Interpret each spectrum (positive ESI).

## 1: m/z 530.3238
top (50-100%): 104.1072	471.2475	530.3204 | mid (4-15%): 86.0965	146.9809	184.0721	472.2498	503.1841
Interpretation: Tentatively the lipid LPC 17:1 (C25H50NO7P, [M+Na]+).
Peaks: 530.3204 C25H50NNaO7P+ precursor; 471.2475 C22H41NaO7P+ (C3H9N lost); 146.9809 C2H5NaO4P+; 104.1072 C5H14NO+; 86.0965 C5H12N+

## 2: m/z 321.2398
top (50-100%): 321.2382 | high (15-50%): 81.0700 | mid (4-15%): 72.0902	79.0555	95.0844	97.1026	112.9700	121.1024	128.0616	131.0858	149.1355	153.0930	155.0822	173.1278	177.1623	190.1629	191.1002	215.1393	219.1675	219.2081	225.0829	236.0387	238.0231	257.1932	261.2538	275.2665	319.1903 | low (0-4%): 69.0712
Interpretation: Fragments with one fitting formula: 81.0700 C6H9+. Formula: undetermined. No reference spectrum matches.

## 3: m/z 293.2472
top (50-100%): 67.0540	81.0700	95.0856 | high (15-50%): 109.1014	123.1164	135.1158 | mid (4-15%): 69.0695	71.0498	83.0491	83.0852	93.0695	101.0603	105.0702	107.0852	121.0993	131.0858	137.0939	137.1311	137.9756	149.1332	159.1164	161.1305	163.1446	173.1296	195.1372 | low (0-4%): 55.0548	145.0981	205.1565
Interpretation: Tentatively the lipid FA 18:3 methyl ester (C19H32O2, [M+H]+).
Peaks: 195.1372 C12H19O2+ (C7H14 lost); 159.1164 C12H15+; 135.1158 C10H15+; 131.0858 C10H11+; 123.1164 C9H15+; 109.1014 C8H13+; 107.0852 C8H11+; 105.0702 C8H9+; 101.0603 C5H9O2+; 95.0856 C7H11+; 93.0695 C7H9+; 83.0852 C6H11+; 83.0491 C5H7O+; 81.0700 C6H9+; 71.0498 C4H7O+; 69.0695 C5H9+; 67.0540 C5H7+

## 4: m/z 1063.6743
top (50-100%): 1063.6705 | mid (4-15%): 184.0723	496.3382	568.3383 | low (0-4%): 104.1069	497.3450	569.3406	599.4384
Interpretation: Ion formula probably C54H101N2O14P2+.
Peaks: 1063.6705 C54H101N2O14P2+ precursor; 496.3382 C24H51NO7P+; 184.0723 C5H15NO4P+; 104.1069 C5H14NO+

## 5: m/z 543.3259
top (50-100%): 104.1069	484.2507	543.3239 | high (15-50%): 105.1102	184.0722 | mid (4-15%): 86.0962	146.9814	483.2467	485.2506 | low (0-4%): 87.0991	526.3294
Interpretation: Mass differences fit C3H9N to 484.2507. Fragments with one fitting formula: 104.1069 C5H14NO+, 86.0962 C5H12N+. Possible markers: 104.1069 (choline). Formula: undetermined. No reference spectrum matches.

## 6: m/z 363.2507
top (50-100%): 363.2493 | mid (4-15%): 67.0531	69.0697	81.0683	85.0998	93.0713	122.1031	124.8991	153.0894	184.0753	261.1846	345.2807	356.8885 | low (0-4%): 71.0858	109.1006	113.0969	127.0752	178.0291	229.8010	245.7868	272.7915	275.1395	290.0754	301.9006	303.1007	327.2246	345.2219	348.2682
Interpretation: Fragments with one fitting formula: 127.0752 C7H11O2+, 109.1006 C8H13+, 71.0858 C5H11+, 69.0697 C5H9+. Formula: undetermined. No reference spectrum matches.

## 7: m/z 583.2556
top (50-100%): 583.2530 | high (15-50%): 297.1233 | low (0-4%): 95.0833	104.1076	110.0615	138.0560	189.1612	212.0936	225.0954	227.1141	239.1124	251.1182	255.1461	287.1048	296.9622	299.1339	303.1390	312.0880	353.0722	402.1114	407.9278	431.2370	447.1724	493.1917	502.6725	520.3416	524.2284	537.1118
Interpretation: C33H35N4O6+; most likely C33H34N4O6 as [M+H]+. No structure assigned.
Peaks: 583.2530 C33H35N4O6+ precursor; 524.2284 C32H32N2O5+•; 299.1339 C12H19N4O5+; 297.1233 C17H17N2O3+; 251.1182 C16H15N2O+; 239.1124 C10H15N4O3+; 227.1141 C9H15N4O3+; 104.1076 C5H14NO+
Candidates for C33H34N4O6 [M+H]+, with the chance of each: C=CC1=C(C)C(=O)NC1=Cc1[nH]c(Cc2[nH]c3c(c2CCC(=O)O)C(C)C2=C(C=C)C(=O)NC2=C3)c(CCC(=O)O)c1C, p=9%; C=CC1=NC(=Cc2[nH]c(C=c3[nH]c(=CC4=NCC(C)=C4C=O)c(C)c3CCC(=O)O)c(CCC(=O)O)c2C)C(C)=C1C=O, p=3%; other, p=88%

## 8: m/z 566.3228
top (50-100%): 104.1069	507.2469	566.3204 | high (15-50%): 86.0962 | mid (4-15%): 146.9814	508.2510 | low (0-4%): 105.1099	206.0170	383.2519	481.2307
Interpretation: Likely the lipid LPC 20:4 (C28H50NO7P, [M+Na]+).
Peaks: 566.3204 C28H50NNaO7P+ precursor; 507.2469 C25H41NaO7P+ (C3H9N lost); 146.9814 C2H5NaO4P+; 104.1069 C5H14NO+; 86.0962 C5H12N+

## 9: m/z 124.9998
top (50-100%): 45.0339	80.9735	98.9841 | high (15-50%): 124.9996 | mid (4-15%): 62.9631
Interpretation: C2H6O4P+; most likely C2H5O4P as [M+H]+. No structure assigned.
Peaks: 124.9996 C2H6O4P+ precursor; 98.9841 H4O4P+ (C2H2 lost); 80.9735 H2O3P+ (C2H4O lost); 45.0339 C2H5O+ (HPO3 lost)
Candidates, with the chance of each: O=P1(O)OCCO1 as [M+H]+, p=39%; 2-Hydroxyethyl phosphate, O=P(O)(O)OCCO as [M+H-H2O]+, p=8%; other, p=53%

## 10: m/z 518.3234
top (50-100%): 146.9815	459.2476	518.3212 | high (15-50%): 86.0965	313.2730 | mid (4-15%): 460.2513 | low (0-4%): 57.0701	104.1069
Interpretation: Tentatively the lipid LPC 16:0 (C24H50NO7P, [M+Na]+).
Peaks: 518.3212 C24H50NNaO7P+ precursor; 459.2476 C21H41NaO7P+ (C3H9N lost); 313.2730 C19H37O3+; 146.9815 C2H5NaO4P+; 86.0965 C5H12N+

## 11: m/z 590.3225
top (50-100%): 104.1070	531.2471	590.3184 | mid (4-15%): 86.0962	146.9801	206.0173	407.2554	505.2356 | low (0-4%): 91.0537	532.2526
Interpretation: Tentatively the lipid LPC 22:6 (C30H50NO7P, [M+Na]+).
Peaks: 590.3184 C30H50NNaO7P+ precursor; 531.2471 C27H41NaO7P+ (C3H9N lost); 104.1070 C5H14NO+; 86.0962 C5H12N+

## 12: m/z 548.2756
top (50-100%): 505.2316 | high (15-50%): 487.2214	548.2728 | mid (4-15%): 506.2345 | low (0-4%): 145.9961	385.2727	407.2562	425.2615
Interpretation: Likely the lipid LPE 22:6 (C27H44NO7P, [M+Na]+).
Peaks: 548.2728 C27H44NNaO7P+ precursor; 505.2316 C25H39NaO7P+ (C2H5N lost); 487.2214 C25H37NaO6P+ (C2H7NO lost)

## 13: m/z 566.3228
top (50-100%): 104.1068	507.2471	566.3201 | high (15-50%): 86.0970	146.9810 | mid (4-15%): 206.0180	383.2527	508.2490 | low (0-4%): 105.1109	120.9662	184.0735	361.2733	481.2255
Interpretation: Likely the lipid LPC 20:4 (C28H50NO7P, [M+Na]+).
Peaks: 566.3201 C28H50NNaO7P+ precursor; 507.2471 C25H41NaO7P+ (C3H9N lost); 206.0180 C4H10NNaO5P+; 146.9810 C2H5NaO4P+; 104.1068 C5H14NO+; 86.0970 C5H12N+

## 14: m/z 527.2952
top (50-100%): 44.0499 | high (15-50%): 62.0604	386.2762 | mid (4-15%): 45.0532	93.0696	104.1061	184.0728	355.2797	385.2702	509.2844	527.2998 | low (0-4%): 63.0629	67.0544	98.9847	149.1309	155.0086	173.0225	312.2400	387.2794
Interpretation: Mass differences fit C2H8NO4P to 386.2762. Fragments with one fitting formula: 104.1061 C5H14NO+, 62.0604 C2H8NO+, 44.0499 C2H6N+. Ranked ion formulas (unconfirmed): C26H43N2O9+, score 0.38. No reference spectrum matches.

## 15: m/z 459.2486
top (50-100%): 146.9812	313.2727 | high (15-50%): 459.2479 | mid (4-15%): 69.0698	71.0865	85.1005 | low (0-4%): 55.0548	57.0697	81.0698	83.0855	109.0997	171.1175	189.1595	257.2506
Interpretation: Ion formula probably C21H41NaO7P+. Class: Glycerophospholipids.
Peaks: 459.2479 C21H41NaO7P+ precursor; 313.2727 C19H37O3+; 146.9812 C2H5NaO4P+; 85.1005 C6H13+; 69.0698 C5H9+
Candidates for C21H41O7P [M+Na]+, with the chance of each: CCCCCCCCCCCCCCCC(=O)OCC(O)COP1(=O)OCCO1 (in silico), p=12%; other, p=88%

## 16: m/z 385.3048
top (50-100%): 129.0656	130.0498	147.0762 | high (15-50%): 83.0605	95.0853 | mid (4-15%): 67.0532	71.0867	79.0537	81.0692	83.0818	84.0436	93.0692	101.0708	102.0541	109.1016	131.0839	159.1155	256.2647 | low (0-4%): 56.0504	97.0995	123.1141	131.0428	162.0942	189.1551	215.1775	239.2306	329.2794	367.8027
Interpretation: [M+H]+ of C21H40N2O4; probably Gln-C16:0, CCCCCCCCCCCCCCCC(=O)NC(CCC(N)=O)C(=O)O or a near isomer. Class: Carboxylic acids and derivatives.
Peaks: 159.1155 C12H15+; 147.0762 C5H11N2O3+; 130.0498 C5H8NO3+; 129.0656 C5H9N2O2+; 109.1016 C8H13+; 102.0541 C4H8NO2+; 101.0708 C4H9N2O+; 95.0853 C7H11+; 93.0692 C7H9+; 84.0436 C4H6NO+; 83.0605 C4H7N2+; 81.0692 C6H9+; 79.0537 C6H7+; 67.0532 C5H7+
Candidates for C21H40N2O4 [M+H]+, with the chance of each: Gln-C16:0, CCCCCCCCCCCCCCCC(=O)NC(CCC(N)=O)C(=O)O, p=87%; other, p=13%

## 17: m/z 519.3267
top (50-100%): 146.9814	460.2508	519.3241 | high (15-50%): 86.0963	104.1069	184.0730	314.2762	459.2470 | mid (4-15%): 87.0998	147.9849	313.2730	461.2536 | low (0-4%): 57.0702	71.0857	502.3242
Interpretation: Mass differences fit C3H9N to 460.2508. Fragments with one fitting formula: 104.1069 C5H14NO+, 86.0963 C5H12N+. Possible markers: 104.1069 (choline). Formula: undetermined. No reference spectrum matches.

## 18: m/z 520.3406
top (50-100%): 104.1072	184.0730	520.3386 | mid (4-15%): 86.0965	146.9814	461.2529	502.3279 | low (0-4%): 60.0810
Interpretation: Tentatively the lipid LPC 18:2 (C26H50NO7P, [M+H]+).
Peaks: 520.3386 C26H51NO7P+ precursor; 502.3279 C26H49NO6P+ (H2O lost); 184.0730 C5H15NO4P+; 104.1072 C5H14NO+; 86.0965 C5H12N+

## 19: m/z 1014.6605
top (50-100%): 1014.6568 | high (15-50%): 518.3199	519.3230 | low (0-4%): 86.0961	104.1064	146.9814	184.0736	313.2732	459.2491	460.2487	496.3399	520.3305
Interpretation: Fragments with one fitting formula: 104.1064 C5H14NO+, 86.0961 C5H12N+. Formula: undetermined. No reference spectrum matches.

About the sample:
Source: Homo sapiens
Mass spectrometer: 6545 Q-TOF LC/MS
Data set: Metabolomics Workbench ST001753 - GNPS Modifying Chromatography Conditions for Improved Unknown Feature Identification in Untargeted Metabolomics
